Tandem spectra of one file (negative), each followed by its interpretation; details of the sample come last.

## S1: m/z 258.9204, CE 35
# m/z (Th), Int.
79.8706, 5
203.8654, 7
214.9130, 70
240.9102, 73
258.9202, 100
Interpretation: Likely inorganic or metal-containing ion. (p = 0.65). Retention 25.3 min.

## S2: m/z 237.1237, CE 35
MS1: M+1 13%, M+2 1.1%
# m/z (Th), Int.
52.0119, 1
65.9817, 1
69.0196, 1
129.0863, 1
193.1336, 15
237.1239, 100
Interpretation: Tentative composition C12H17N2O3-. A better scan would help confirm this. Retention 26.0 min.

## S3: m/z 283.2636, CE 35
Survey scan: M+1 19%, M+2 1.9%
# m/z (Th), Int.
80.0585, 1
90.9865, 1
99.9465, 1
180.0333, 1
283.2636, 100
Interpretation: Composition C18H35O2-; not identified further. Retention 25.6 min.

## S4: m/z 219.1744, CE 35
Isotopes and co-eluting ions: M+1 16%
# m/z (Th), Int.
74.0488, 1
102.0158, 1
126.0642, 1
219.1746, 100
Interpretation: Tentative composition C15H23O-. Retention 25.3 min.

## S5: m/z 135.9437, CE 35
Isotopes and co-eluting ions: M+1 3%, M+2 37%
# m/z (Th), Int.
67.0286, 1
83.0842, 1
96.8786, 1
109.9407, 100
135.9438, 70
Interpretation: Likely inorganic or metal-containing ion. (p = 0.65). Retention 24.8 min.

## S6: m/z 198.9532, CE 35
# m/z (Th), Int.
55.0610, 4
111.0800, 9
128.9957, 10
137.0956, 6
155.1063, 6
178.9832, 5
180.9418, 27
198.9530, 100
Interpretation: Likely inorganic or metal-containing ion. A better scan would help confirm this. (p = 0.78). Retention 25.5 min.

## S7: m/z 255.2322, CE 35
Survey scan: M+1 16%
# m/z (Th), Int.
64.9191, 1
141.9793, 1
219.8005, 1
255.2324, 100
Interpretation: Tentative composition C16H31O2-. Retention 25.1 min.

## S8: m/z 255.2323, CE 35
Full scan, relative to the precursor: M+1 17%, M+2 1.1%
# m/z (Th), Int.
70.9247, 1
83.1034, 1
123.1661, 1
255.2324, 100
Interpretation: Composition C16H31O2-; not identified further. Retention 25.5 min.

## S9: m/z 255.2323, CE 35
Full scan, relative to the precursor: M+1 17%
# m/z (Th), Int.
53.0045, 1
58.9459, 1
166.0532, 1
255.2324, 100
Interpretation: Composition C16H31O2-; not identified further. Retention 25.9 min.

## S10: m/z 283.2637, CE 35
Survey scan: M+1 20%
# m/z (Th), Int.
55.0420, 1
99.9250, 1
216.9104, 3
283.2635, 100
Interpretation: Composition C18H35O2-; not identified further. Retention 26.0 min.

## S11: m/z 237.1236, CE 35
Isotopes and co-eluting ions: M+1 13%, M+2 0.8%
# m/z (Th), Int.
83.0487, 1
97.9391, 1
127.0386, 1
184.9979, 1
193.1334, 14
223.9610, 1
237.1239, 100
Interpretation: Composition C12H17N2O3-; not identified further. A better scan would help confirm this. Retention 24.8 min.

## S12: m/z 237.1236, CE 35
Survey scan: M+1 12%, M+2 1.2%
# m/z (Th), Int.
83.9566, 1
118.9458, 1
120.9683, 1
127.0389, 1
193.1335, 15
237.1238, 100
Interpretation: Tentative composition C12H17N2O3-. A better scan would help confirm this. Retention 25.6 min.

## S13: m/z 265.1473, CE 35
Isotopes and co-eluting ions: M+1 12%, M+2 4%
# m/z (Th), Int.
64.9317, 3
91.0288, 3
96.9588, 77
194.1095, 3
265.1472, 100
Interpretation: Likely formula C12H26O4S ([M-H]-, ion C12H25O4S-). Retention 25.0 min.

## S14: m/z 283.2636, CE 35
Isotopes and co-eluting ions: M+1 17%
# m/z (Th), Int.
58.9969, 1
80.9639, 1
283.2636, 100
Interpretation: Composition C18H35O2-; not identified further. A better scan would help confirm this. Retention 24.5 min.

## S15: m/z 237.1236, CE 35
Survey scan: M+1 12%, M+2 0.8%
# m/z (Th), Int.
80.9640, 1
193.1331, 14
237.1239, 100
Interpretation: Composition C12H17N2O3-; not identified further. A better scan would help confirm this. Retention 24.4 min.

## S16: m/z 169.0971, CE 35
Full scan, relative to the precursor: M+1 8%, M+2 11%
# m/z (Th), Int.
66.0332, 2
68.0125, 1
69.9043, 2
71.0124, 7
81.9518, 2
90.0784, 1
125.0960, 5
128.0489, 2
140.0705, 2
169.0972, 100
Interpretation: Tentative composition C8H13N2O2-. The call may need more than this one scan. Retention 25.4 min.

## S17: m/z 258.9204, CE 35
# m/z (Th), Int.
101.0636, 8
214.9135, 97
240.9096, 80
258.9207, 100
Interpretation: Likely inorganic or metal-containing ion. A better scan would help confirm this. (p = 0.78). Retention 24.5 min.

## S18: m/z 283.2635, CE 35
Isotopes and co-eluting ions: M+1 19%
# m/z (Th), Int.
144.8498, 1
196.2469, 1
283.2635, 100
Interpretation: Composition C18H35O2-; not identified further. A better scan would help confirm this. Retention 24.8 min.

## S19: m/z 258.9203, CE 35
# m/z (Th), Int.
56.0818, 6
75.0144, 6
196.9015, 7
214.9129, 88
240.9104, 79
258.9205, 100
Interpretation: Likely inorganic or metal-containing ion. (p = 0.65). Retention 24.9 min.

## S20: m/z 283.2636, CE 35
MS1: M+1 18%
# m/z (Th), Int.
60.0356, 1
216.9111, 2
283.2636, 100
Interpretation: Tentative composition C18H35O2-. A better scan would help confirm this. Retention 25.2 min.

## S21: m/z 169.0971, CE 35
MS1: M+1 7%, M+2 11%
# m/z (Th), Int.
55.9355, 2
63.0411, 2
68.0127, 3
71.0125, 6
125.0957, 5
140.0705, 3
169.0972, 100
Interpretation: Composition C8H13N2O2-; not identified further. A better scan would help confirm this. Retention 25.0 min.

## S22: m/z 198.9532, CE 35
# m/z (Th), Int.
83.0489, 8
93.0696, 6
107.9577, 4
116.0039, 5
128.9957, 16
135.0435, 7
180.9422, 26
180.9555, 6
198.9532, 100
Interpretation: Likely inorganic or metal-containing ion. (p = 0.80). Retention 24.7 min.

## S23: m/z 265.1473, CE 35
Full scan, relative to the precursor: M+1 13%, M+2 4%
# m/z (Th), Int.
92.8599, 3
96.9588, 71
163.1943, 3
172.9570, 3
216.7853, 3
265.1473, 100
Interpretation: Likely formula C12H26O4S ([M-H]-, ion C12H25O4S-). Retention 25.6 min.

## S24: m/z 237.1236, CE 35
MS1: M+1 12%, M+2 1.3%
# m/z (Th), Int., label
125.0298, 1, 
191.1186, 2, C11H15N2O- (CH2O2 lost)
193.1339, 14, C11H17N2O- (CO2 lost)
210.0231, 1, 
237.1240, 100, C12H17N2O3- precursor
Interpretation: Tentative composition C12H17N2O3-. (p = 0.84). Retention 25.2 min.

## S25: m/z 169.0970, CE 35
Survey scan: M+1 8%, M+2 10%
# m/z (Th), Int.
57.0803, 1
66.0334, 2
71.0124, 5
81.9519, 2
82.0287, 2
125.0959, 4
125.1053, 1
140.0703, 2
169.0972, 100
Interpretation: Composition C8H13N2O2-; not identified further. A better scan would help confirm this. Retention 25.8 min.

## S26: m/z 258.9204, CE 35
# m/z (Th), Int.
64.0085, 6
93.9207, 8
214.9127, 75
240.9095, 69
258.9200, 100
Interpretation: Likely inorganic or metal-containing ion. (p = 0.65). Retention 25.7 min.

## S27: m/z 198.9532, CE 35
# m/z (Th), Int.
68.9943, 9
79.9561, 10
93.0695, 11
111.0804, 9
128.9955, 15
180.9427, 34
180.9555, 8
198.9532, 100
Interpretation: Likely inorganic or metal-containing ion. A better scan would help confirm this. (p = 0.78). Retention 25.9 min.

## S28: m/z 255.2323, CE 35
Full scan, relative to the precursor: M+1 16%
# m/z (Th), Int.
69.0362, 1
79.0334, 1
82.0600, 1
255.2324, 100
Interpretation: Composition C16H31O2-; not identified further. Retention 24.7 min.

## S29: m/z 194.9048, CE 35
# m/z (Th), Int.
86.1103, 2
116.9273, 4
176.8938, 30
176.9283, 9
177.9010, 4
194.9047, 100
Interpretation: Likely inorganic or metal-containing ion. (p = 0.80). Retention 25.7 min.

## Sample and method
Organism: Mus musculus
Acquired on: Thermo Q Exactive Orbitrap
Material: placenta
Genotype: wild type
Method: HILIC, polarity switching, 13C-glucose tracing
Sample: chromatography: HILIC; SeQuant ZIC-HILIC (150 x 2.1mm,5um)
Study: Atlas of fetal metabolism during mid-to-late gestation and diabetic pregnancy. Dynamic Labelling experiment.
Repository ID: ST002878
